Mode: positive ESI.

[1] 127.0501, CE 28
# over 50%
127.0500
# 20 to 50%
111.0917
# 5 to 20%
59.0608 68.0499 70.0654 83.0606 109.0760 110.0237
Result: Ion C5H7N2O2+, likely [M+H]+ of C5H6N2O2; structure open.

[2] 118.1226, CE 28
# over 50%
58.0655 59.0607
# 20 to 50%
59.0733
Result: Tentative composition C6H16NO+. Estimated probability 0.85.
Assigned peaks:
- m/z 58.0655 C3H8N+ (loss of C3H8O)

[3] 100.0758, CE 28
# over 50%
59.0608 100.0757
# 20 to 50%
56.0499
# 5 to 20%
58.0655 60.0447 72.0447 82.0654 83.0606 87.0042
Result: Ion formula C5H10NO+; adduct and structure open.

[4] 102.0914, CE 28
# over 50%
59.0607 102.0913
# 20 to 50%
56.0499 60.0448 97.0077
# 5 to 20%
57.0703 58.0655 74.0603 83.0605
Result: Ion formula C5H12NO+; adduct and structure open.

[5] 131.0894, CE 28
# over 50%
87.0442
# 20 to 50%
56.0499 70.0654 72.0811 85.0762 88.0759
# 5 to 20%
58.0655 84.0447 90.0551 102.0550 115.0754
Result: Ion formula C6H12NO2+; adduct and structure open. What was isolated is the M+1 isotope of that ion. Estimated probability 0.91.

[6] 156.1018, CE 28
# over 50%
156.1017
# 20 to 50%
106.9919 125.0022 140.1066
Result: Ion formula C8H14NO2+; adduct and structure open. A better scan would help confirm this.

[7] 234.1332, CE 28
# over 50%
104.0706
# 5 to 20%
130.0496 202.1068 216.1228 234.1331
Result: Tentatively Methyl pantothenate, COC(=O)CCNC(=O)C(O)C(C)(C)CO (C10H19NO5, [M+H]+). Likely class: Carboxylic acids and derivatives. Estimated probability 0.68.
Ranked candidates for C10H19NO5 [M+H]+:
- Methyl pantothenate, COC(=O)CCNC(=O)C(O)C(C)(C)CO, p=68%
- something else, p=32%
Assigned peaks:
- m/z 104.0706 C4H10NO2+ (loss of C6H10O3)
- m/z 130.0496 C5H8NO3+ (loss of C5H12O2)
- m/z 202.1068 C9H16NO4+ (loss of CH4O)
- m/z 216.1228 C10H18NO4+ (loss of H2O)
- m/z 234.1331 precursor

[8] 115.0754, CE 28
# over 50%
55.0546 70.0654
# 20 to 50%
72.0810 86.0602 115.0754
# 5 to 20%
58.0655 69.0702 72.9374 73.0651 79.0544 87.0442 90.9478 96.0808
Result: Precursor loses C2H4 to 87.0442, 2 H2O to 79.0544, C2H2O to 73.0651, C2H4O2 to 55.0546. Low-mass fragments fit 87.0442 C4H7O2+, 86.0602 C4H8NO+, 73.0651 C4H9O+, 70.0654 C4H8N+, 69.0702 C5H9+, 58.0655 C3H8N+, 55.0546 C4H7+.

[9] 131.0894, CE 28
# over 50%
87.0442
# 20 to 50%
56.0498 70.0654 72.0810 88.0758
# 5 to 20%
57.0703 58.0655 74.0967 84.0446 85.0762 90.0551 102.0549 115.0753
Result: Ion formula C6H12NO2+; adduct and structure open. What was isolated is the M+1 isotope of that ion. Estimated probability 0.95.

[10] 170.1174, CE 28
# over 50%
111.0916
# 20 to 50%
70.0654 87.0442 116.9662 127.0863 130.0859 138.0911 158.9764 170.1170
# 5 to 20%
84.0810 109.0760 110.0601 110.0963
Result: Tentative composition C9H16NO2+.

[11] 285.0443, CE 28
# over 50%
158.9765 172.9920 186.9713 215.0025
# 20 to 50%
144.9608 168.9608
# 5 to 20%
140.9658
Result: Reads as calcium adduct ion (CaC11H16NO3Cl+). Estimated probability 0.77.

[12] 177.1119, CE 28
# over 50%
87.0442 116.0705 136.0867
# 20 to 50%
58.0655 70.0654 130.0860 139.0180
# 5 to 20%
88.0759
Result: Low-mass fragments fit 136.0867 C7H10N3+, 130.0860 C6H12NO2+, 116.0705 C5H10NO2+, 87.0442 C4H7O2+, 70.0654 C4H8N+, 58.0655 C3H8N+.

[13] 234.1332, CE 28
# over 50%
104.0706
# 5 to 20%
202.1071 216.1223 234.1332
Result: Tentatively Methyl pantothenate, COC(=O)CCNC(=O)C(O)C(C)(C)CO (C10H19NO5, [M+H]+). Likely class: Carboxylic acids and derivatives. Estimated probability 0.68.
Ranked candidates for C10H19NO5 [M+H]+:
- Methyl pantothenate, COC(=O)CCNC(=O)C(O)C(C)(C)CO, p=68%
- something else, p=32%
Assigned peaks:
- m/z 104.0706 C4H10NO2+ (loss of C6H10O3)
- m/z 202.1071 C9H16NO4+ (loss of CH4O)
- m/z 216.1223 C10H18NO4+ (loss of H2O)
- m/z 234.1332 precursor

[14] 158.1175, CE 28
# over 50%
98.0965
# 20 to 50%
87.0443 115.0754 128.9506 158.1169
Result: Ion C8H16NO2+, likely [M+H]+ of C8H15NO2; structure open. Estimated probability 0.90.
Assigned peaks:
- m/z 87.0443 C4H7O2+ (loss of C4H9N)
- m/z 98.0965 C6H12N+ (loss of C2H4O2)
- m/z 115.0754 C6H11O2+ (loss of C2H5N)
- m/z 158.1169 precursor

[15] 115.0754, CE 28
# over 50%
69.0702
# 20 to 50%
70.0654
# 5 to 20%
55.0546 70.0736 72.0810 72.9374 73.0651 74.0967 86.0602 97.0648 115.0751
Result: Precursor loses C2H2O to 73.0651, CH2O2 to 69.0702, C2H4O2 to 55.0546. Low-mass fragments fit 97.0648 C6H9O+, 86.0602 C4H8NO+, 73.0651 C4H9O+, 70.0654 C4H8N+, 69.0702 C5H9+, 55.0546 C4H7+.

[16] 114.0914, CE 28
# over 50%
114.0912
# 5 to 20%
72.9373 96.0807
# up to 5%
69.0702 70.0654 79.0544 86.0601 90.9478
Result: Tentatively Caprolactam, OC1=NCCCCC1 (C6H11NO, [M+H]+). Estimated probability 0.64.
Ranked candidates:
- Caprolactam, OC1=NCCCCC1 as [M+H]+, p=64%
- Aminocaproic acid, NCCCCCC(=O)O as [M+H-H2O]+, p=4%
- something else, p=32%
Assigned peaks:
- m/z 69.0702 C5H9+ (loss of CH3NO)
- m/z 70.0654 C4H8N+ (loss of C2H4O)
- m/z 79.0544 C6H7+ (loss of H2O + NH3)
- m/z 86.0601 C4H8NO+ (loss of C2H4)
- m/z 96.0807 C6H10N+ (loss of H2O)
- m/z 114.0912 precursor

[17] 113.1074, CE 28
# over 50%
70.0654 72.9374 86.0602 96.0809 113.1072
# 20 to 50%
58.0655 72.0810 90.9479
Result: Ion formula C6H13N2+; adduct and structure open. Estimated probability 0.95.
Assigned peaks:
- m/z 58.0655 C3H8N+ (loss of C3H5N)
- m/z 70.0654 C4H8N+ (loss of C2H5N)
- m/z 72.0810 C4H10N+ (loss of C2H3N)
- m/z 96.0809 C6H10N+ (loss of NH3)
- m/z 113.1072 precursor

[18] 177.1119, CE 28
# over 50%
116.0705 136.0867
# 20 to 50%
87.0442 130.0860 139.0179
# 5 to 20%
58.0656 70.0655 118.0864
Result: Low-mass fragments fit 136.0867 C7H10N3+, 130.0860 C6H12NO2+, 118.0864 C5H12NO2+, 116.0705 C5H10NO2+, 87.0442 C4H7O2+, 70.0655 C4H8N+, 58.0656 C3H8N+.

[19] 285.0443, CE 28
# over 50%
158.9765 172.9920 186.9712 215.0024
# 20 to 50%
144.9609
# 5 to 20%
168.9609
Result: Reads as calcium adduct ion (CaC11H16NO3Cl+). Estimated probability 0.77.

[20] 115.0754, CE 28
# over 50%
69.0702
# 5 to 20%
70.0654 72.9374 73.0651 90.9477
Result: Precursor loses C2H2O to 73.0651, CH2O2 to 69.0702. Low-mass fragments fit 73.0651 C4H9O+, 70.0654 C4H8N+, 69.0702 C5H9+.

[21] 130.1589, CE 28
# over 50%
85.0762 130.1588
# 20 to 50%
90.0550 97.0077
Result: Tentative composition C8H20N+. Much of the strong signal is not assigned to this ion.

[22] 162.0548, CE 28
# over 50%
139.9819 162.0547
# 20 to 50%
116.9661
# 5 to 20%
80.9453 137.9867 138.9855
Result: Tentative composition C9H8NO2+. This spectrum alone may not be enough to confirm it. Much of the strong signal is not assigned to this ion.

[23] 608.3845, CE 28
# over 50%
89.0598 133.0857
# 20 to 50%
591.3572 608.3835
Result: Likely HO-PEG13-OH, OCCOCCOCCOCCOCCOCCOCCOCCOCCOCCOCCOCCOCCO (C26H54O14, [M+NH4]+). Likely class: Organooxygen compounds. Estimated probability 0.74.
Ranked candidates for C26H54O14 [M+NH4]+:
- HO-PEG13-OH, OCCOCCOCCOCCOCCOCCOCCOCCOCCOCCOCCOCCOCCO, p=74%
- something else, p=26%
Assigned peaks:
- m/z 89.0598 C4H9O2+
- m/z 133.0857 C6H13O3+
- m/z 591.3572 C26H55O14+ (loss of NH3)
- m/z 608.3835 precursor

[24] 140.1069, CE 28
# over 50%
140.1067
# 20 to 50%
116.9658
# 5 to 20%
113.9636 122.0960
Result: Ion formula C8H14NO+; adduct and structure open.

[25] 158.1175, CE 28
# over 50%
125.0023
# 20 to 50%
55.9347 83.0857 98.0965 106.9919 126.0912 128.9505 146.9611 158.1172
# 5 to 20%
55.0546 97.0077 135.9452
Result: Ion C8H16NO2+, likely [M+H]+ of C8H15NO2; structure open. Much of the strong signal is not assigned to this ion.
